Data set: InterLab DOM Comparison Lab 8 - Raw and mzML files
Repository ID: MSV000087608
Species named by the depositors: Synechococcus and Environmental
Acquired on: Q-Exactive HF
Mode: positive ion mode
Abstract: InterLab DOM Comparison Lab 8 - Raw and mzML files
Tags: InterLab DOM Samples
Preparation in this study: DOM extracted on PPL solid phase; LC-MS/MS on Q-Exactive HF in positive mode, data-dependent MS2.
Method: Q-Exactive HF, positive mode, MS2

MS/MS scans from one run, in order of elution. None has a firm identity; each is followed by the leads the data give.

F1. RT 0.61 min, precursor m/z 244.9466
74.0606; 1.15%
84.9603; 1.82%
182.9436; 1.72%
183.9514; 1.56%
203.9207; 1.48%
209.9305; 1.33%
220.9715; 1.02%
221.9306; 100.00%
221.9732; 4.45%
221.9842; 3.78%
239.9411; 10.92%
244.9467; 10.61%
Likely inorganic or metal-containing ion. Estimated probability 0.80.

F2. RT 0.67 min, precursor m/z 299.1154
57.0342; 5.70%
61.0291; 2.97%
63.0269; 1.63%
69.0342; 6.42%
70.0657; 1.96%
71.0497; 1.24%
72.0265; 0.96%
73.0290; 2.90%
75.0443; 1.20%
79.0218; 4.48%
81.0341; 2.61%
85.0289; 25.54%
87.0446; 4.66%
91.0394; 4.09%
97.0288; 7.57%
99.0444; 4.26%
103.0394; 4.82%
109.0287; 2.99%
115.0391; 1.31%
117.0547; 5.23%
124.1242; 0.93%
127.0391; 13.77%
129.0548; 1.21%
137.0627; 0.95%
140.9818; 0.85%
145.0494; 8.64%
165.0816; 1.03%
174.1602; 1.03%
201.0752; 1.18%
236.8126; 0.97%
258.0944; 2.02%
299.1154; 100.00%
Candidate ion formulas, none certain: C11H23O7S+, score 0.65. If right, neutral C11H22O7S, [M+H]+. If C11H23O7S+: fragment formulas: 201.0752 C9H13O5+, 145.0494 C6H9O4+, 129.0548 C6H9O3+, 127.0391 C6H7O3+, 117.0547 C5H9O3+, 115.0391 C5H7O3+, 109.0287 C6H5O2+, 103.0394 C4H7O3+, 99.0444 C5H7O2+, 97.0288 C5H5O2+, 91.0394 C3H7O3+, 87.0446 C4H7O2+, 85.0289 C4H5O2+, 81.0341 C5H5O+, 79.0218 C2H7OS+, 75.0443 C3H7O2+, 73.0290 C3H5O2+, 71.0497 C4H7O+, 69.0342 C4H5O+, 63.0269 C2H7S+, 61.0291 C2H5O2+, 57.0342 C3H5O+. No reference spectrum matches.

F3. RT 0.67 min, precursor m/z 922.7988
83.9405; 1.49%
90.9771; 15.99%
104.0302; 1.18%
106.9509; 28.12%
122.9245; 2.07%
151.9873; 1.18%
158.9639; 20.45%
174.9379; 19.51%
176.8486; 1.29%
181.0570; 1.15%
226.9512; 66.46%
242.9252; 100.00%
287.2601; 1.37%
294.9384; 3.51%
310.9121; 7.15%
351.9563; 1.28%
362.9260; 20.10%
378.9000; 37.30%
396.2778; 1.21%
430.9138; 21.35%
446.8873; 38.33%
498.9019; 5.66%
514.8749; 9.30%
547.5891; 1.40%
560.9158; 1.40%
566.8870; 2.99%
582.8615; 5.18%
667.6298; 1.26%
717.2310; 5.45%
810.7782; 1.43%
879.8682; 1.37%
Reads as salt cluster ion (C13H9O22F6Na11K+). Estimated probability 0.90.

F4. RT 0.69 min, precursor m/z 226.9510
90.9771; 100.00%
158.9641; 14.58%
Reads as salt cluster ion (C3HO4F3Na3+). Estimated probability 0.97.

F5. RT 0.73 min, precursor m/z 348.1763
60.0451; 2.79% C2H6NO+
86.0606; 3.92% C4H8NO+
102.0553; 2.51% C4H8NO2+
110.0603; 4.15% C6H8NO+
128.0705; 4.73% C6H10NO2+
134.0600; 4.69% C8H8NO+
135.0442; 3.74% C8H7O2+
138.0550; 2.33% C7H8NO2+
142.0858; 3.68% C7H12NO2+
152.0705; 3.33% C8H10NO2+
187.1077; 2.28% C8H15N2O3+
193.0972; 3.34%
194.0812; 10.26%
195.0653; 4.14%
211.1077; 2.85% C10H15N2O3+
212.0917; 3.92% C10H14NO4+
221.0920; 2.65% C11H13N2O3+
229.1186; 3.68% C10H17N2O4+
235.1074; 7.24% C12H15N2O3+
249.1081; 4.19% C9H17N2O6+ (C5H9NO lost)
253.1179; 6.22% C12H17N2O4+ (C2H9NO3 lost)
254.1022; 2.25% C12H16NO5+ (C2H10N2O2 lost)
271.1289; 3.94% C12H19N2O5+ (C2H7NO2 lost)
284.1237; 2.45%
289.1391; 27.56% C12H21N2O6+ (C2H5NO lost)
290.1231; 6.37% C12H20NO7+ (C2H6N2 lost)
295.1287; 2.36% C14H19N2O5+ (2 H2O + NH3 lost)
302.0633; 2.98%
312.1556; 2.62% C14H22N3O5+ (2 H2O lost)
313.1386; 6.16%
316.1501; 5.80% C13H22N3O6+ (CH4O lost)
320.0740; 17.41%
330.0592; 3.50%
330.1672; 8.96% C14H24N3O6+ (H2O lost)
331.1498; 45.65% C14H23N2O7+ (NH3 lost)
348.1764; 100.00% C14H26N3O7+ precursor
Best ion formula, uncertain: C14H26N3O7+. Estimated probability 0.52.

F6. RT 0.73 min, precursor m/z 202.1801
60.0451; 0.62%
62.0608; 8.30% C2H8NO+
70.0657; 0.67%
84.0814; 1.20% C5H10N+ tetrahydropyridinium (piperidine type)
85.0653; 1.30% C5H9O+
86.0969; 0.68%
95.0859; 0.60%
98.0603; 0.86%
100.0760; 0.67%
102.0917; 26.88% C5H12NO+
110.0602; 0.84%
121.0651; 0.50%
123.1170; 1.56% C9H15+ (C2H9NO2 lost)
124.0757; 0.68%
125.0598; 0.63%
128.0706; 0.95%
142.0861; 1.30%
143.0703; 1.97%
146.1174; 1.14% C7H16NO2+ (C4H8 lost)
152.0708; 0.60%
166.0862; 0.58%
167.0700; 1.65%
170.0807; 0.60%
170.1175; 1.26%
184.0967; 2.24%
202.1800; 100.00% C11H24NO2+ precursor
[M+H]+ of C11H23NO2, probably 4-Hydroxy-1-(2-hydroxyethyl)-2,2,6,6-tetramethylpiperidine, CC1(C)CC(O)CC(C)(C)N1CCO. Estimated probability 0.75.
Chance of each structure for C11H23NO2 [M+H]+: 4-Hydroxy-1-(2-hydroxyethyl)-2,2,6,6-tetramethylpiperidine, CC1(C)CC(O)CC(C)(C)N1CCO 0.75; 1-(2-hydroxyethyl)-2,2,5,6-tetramethylpiperidin-4-ol, CC1C(O)CC(C)(C)N(CCO)C1C 0.04; 1-(2-hydroxyethyl)-2,2,5,5-tetramethylpiperidin-4-ol, CC1(C)CN(CCO)C(C)(C)CC1O 0.04; not listed 0.17

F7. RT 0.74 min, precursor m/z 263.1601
58.0659; 100.00% C3H8N+
60.0451; 12.81% C2H6NO+
70.0657; 14.58% C4H8N+
74.0608; 19.08% C3H8NO+
83.0497; 17.36% C5H7O+
84.0450; 33.57% C4H6NO+
98.0604; 18.08% C5H8NO+
102.0555; 25.76% C4H8NO2+
103.0868; 15.31% C4H11N2O+
110.0603; 19.10% C6H8NO+
111.0444; 17.05% C6H7O2+
116.0709; 20.17% C5H10NO2+
120.0810; 35.23% C8H10N+
124.0758; 12.11% C7H10NO+
126.0549; 23.66% C6H8NO2+
128.0708; 14.55% C6H10NO2+
129.0547; 12.04% C6H9O3+
134.0811; 14.31% C5H12NO3+
144.0655; 50.54% C6H10NO3+
154.0498; 46.34%
156.0652; 13.95%
160.0967; 22.86% C7H14NO3+
172.0604; 12.03%
174.0758; 21.17% C7H12NO4+ (C4H11NO lost)
188.0918; 11.22% C8H14NO4+ (C3H9NO lost)
195.1129; 36.01% C10H15N2O2+ (CH8O3 lost)
213.0869; 12.16%
213.1233; 84.08% C10H17N2O3+ (CH6O2 lost)
219.1960; 42.36%
227.1027; 14.51%
231.0971; 25.37%
231.1337; 89.26% C10H19N2O4+ (CH4O lost)
240.0349; 13.93%
245.1119; 24.80%
245.1506; 10.48% C11H21N2O4+ (H2O lost)
263.1605; 74.90% C11H23N2O5+ precursor
Likely formula C11H22N2O5 ([M+H]+, ion C11H23N2O5+). Estimated probability 0.80.

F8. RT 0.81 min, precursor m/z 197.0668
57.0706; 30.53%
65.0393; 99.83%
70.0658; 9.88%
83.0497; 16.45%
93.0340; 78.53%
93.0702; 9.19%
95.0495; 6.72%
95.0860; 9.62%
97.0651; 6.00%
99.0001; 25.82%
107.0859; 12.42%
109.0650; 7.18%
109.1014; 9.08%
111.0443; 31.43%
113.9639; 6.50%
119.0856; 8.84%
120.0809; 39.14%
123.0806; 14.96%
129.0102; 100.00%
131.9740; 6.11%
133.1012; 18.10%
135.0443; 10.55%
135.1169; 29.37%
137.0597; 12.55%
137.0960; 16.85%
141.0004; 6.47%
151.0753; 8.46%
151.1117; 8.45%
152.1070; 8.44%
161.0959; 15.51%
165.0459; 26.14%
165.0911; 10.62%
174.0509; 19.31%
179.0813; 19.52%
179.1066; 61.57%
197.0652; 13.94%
Small ions: 123.0806 C8H11O+, 120.0809 C8H10N+. Commonly read as 120.0809 (phenylalanine immonium), though other structures fit. No confident formula. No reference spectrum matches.

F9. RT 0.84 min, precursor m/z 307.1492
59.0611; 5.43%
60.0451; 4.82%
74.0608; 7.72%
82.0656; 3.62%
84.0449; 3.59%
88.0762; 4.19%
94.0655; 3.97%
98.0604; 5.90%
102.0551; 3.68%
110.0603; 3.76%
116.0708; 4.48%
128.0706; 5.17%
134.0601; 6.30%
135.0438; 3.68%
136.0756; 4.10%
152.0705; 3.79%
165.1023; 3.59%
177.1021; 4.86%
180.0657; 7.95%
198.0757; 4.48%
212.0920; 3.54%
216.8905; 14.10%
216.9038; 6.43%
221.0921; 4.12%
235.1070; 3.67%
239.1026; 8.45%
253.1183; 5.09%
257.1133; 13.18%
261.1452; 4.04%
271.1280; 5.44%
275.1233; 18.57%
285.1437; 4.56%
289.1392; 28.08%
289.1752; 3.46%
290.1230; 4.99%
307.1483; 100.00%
Mass differences fit H2O to 289.1392, CH4O to 275.1233, 2 H2O to 271.1280, 3 H2O to 253.1183. Small ions: 165.1023 C9H13N2O+, 152.0705 C8H10NO2+, 136.0756 C8H10NO+, 128.0706 C6H10NO2+, 116.0708 C5H10NO2+, 110.0603 C6H8NO+, 102.0551 C4H8NO2+, 98.0604 C5H8NO+, 94.0655 C6H8N+, 88.0762 C4H10NO+, 84.0449 C4H6NO+, 82.0656 C5H8N+. No confident formula. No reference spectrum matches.

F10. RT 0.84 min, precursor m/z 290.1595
60.0451; 6.06% C2H6NO+
70.0657; 7.20% C4H8N+
72.0815; 28.63% C4H10N+
73.0290; 6.74% C3H5O2+
74.0607; 24.15% C3H8NO+
84.0448; 6.08% C4H6NO+
84.0812; 6.19% C5H10N+
85.0288; 6.22% C4H5O2+
86.0606; 11.00% C4H8NO+
86.0969; 4.42% C5H12N+
88.0763; 4.44% C4H10NO+
97.0287; 6.79% C5H5O2+
98.0603; 4.44% C5H8NO+
104.0709; 6.33% C4H10NO2+
111.0442; 6.55% C6H7O2+
122.0602; 6.07% C7H8NO+
128.0706; 6.90% C6H10NO2+
128.1071; 7.34% C7H14NO+
130.0863; 7.32% C6H12NO2+
138.0548; 7.75% C7H8NO2+
140.0706; 18.15% C7H10NO2+
155.0281; 8.79%
158.9964; 6.11%
161.0279; 5.41%
170.0335; 6.06%
173.1284; 15.64%
191.0386; 21.80%
191.1026; 17.34%
196.0970; 5.79% C10H14NO3+ (C3H10O3 lost)
200.0440; 46.22%
201.1234; 16.51%
214.1074; 31.89% C10H16NO4+ (C3H8O2 lost)
216.9843; 34.58%
258.1335; 82.59% C12H20NO5+ (CH4O lost)
272.1122; 6.43%
290.1586; 100.00% C13H24NO6+ precursor
Best ion formula, uncertain: C13H24NO6+. Estimated probability 0.57.

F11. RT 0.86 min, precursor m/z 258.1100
60.0451; 1.06%
60.0814; 2.07%
70.0657; 4.57% C4H8N+
72.0814; 1.44%
73.0290; 1.13%
84.0813; 1.24%
86.0970; 8.54% C5H12N+
104.1073; 100.00% C5H14NO+
124.9999; 7.47% C2H6O4P+
127.0868; 2.45%
129.1023; 1.72%
132.9583; 1.69%
155.0678; 7.41%
155.0815; 1.50%
158.9740; 1.49%
161.1285; 1.08%
171.0627; 21.01%
184.0733; 6.87% C5H15NO4P+ (C3H6O2 lost)
186.9690; 2.61%
198.9686; 4.37%
216.9792; 3.02%
217.0556; 2.37%
226.0603; 2.54%
226.1801; 1.95%
234.9898; 8.40%
240.1230; 1.75%
258.1104; 44.48% C8H21NO6P+ precursor
Ion formula C8H21NO6P+; adduct and structure open. Likely class: Glycerophospholipids. A better scan would help confirm this. Estimated probability 0.93.

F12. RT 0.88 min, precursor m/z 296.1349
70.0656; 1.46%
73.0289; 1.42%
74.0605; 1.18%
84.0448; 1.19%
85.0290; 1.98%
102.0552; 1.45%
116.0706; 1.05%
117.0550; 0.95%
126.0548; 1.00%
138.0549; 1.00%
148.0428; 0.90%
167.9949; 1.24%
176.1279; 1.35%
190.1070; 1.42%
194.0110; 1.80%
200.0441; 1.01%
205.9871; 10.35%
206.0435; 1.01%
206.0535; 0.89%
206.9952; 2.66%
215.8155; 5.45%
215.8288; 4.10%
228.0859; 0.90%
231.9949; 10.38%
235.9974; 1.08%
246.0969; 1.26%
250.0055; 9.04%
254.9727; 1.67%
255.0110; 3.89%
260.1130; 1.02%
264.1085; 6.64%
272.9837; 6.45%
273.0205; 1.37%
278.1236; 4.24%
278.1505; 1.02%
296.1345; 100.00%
Mass differences fit CH4O to 264.1085. Small ions: 126.0548 C6H8NO2+, 117.0550 C5H9O3+, 116.0706 C5H10NO2+, 102.0552 C4H8NO2+, 85.0290 C4H5O2+, 84.0448 C4H6NO+, 74.0605 C3H8NO+, 73.0289 C3H5O2+, 70.0656 C4H8N+. No confident formula. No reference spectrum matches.

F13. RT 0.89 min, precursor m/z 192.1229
60.0451; 10.99% C2H6NO+
73.0291; 9.73% C3H5O2+
74.0607; 45.89% C3H8NO+
84.0450; 13.54% C4H6NO+
86.0606; 12.11% C4H8NO+
87.0447; 9.67% C4H7O2+
90.9482; 14.32%
97.0288; 19.49% C5H5O2+ (C3H13NO2 lost)
98.0604; 19.46% C5H8NO+ (C3H10O3 lost)
99.0445; 9.05% C5H7O2+ (C3H11NO2 lost)
101.0600; 8.66% C5H9O2+ (C3H9NO2 lost)
102.0554; 15.89% C4H8NO2+ (C4H10O2 lost)
114.0552; 15.36% C5H8NO2+ (C3H10O2 lost)
115.0392; 10.25% C5H7O3+ (C3H11NO lost)
118.0865; 34.16% C5H12NO2+ (C3H6O2 lost)
125.9610; 12.11%
126.0551; 10.76% C6H8NO2+ (C2H10O2 lost)
128.0189; 10.25%
128.0708; 18.04% C6H10NO2+ (C2H8O2 lost)
132.9583; 16.83%
133.9661; 30.68%
142.0862; 13.65% C7H12NO2+ (CH6O2 lost)
145.9660; 8.28%
146.0811; 20.30% C6H12NO3+ (C2H6O lost)
151.9766; 100.00%
156.0654; 9.45%
160.0968; 65.93% C7H14NO3+ (CH4O lost)
160.9531; 23.82%
161.9609; 14.53%
163.9767; 16.72%
174.0760; 13.47%
174.1126; 15.47% C8H16NO3+ (H2O lost)
178.9633; 8.04%
179.9716; 13.48%
183.0416; 10.61%
192.1228; 56.04% C8H18NO4+ precursor
Ion formula C8H18NO4+; adduct and structure open. Estimated probability 0.99.

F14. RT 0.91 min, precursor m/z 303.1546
69.0342; 4.51% C4H5O+
70.0658; 5.64% C4H8N+
72.0815; 5.83% C4H10N+
73.0291; 11.28% C3H5O2+
74.0607; 4.51% C3H8NO+
84.0449; 6.67% C4H6NO+
84.0814; 5.44% C5H10N+
85.0289; 10.17% C4H5O2+
86.0970; 7.37% C5H12N+
87.0447; 4.75% C4H7O2+
97.0289; 6.38% C5H5O2+
98.0606; 5.12% C5H8NO+
102.0918; 5.15% C5H12NO+
116.0709; 8.70% C5H10NO2+
128.0708; 4.88% C6H10NO2+
157.9662; 4.84%
169.9660; 10.70%
185.9610; 9.17%
187.9766; 6.36%
190.0577; 9.80%
194.9633; 5.29%
198.0467; 9.19%
206.0437; 6.95%
206.0713; 11.86%
214.0596; 15.31% C8H10N2O5+•
215.9715; 14.16%
216.0309; 17.93%
216.0443; 8.48%
243.1337; 5.91% C11H19N2O4+ (C2H4O2 lost)
261.9771; 8.67%
271.1297; 8.52% C12H19N2O5+ (CH4O lost)
277.0769; 5.26%
279.9879; 4.75%
285.1449; 10.94% C13H21N2O5+ (H2O lost)
285.1809; 4.69%
303.1550; 100.00% C13H23N2O6+ precursor
Best ion formula, uncertain: C13H23N2O6+. This ion alone may not settle the call. Estimated probability 0.70.

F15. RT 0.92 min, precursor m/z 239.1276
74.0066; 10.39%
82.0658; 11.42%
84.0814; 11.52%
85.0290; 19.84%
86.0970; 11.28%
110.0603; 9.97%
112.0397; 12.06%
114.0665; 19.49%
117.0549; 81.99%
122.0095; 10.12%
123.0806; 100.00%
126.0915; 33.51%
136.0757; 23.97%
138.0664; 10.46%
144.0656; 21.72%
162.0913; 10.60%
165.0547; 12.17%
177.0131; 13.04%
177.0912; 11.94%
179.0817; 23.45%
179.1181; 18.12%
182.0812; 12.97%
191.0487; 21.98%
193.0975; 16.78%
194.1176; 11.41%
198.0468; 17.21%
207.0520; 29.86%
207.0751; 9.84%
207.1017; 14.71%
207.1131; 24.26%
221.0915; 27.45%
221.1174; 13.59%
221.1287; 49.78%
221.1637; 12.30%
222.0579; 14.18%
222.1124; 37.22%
Mass differences fit H2O to 221.1174, CH4O to 207.1017. Small ions: 162.0913 C10H12NO+, 123.0806 C8H11O+, 117.0549 C5H9O3+, 86.0970 C5H12N+, 85.0290 C4H5O2+, 84.0814 C5H10N+, 82.0658 C5H8N+. No confident formula. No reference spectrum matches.

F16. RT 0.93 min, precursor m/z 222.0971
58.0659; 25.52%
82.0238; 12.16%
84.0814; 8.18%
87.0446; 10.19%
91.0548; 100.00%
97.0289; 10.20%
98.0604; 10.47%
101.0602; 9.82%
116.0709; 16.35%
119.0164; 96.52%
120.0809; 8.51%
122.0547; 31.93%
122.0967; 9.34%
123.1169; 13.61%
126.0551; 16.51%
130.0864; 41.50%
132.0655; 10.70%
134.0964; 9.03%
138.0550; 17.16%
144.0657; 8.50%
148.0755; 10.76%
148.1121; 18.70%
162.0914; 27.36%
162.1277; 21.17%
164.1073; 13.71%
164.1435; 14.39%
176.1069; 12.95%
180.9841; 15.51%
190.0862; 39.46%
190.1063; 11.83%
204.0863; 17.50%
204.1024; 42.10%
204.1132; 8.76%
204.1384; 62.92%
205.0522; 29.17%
Likely formula C8H15NO6 ([M+H]+, ion C8H16NO6+).
